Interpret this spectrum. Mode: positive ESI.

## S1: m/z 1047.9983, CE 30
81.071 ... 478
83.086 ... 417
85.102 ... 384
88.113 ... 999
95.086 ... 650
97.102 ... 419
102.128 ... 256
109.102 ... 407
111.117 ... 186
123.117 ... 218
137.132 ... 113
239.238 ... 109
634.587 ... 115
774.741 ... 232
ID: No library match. Formula: undetermined. Small ions: 137.132 C10H17+, 123.117 C9H15+, 111.117 C8H15+, 109.102 C8H13+, 102.128 C6H16N+, 97.102 C7H13+, 95.086 C7H11+, 88.113 C5H14N+, 85.102 C6H13+, 83.086 C6H11+, 81.071 C6H9+. RT = 1837 s

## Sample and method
Source: Homo sapiens
Acquired on: Thermo Q Exactive Orbitrap
Study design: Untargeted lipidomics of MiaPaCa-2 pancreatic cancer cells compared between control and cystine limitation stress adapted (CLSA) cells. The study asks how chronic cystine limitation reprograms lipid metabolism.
Material: pancreatic cancer cells
Strain: MiaPaCa-2
Extract: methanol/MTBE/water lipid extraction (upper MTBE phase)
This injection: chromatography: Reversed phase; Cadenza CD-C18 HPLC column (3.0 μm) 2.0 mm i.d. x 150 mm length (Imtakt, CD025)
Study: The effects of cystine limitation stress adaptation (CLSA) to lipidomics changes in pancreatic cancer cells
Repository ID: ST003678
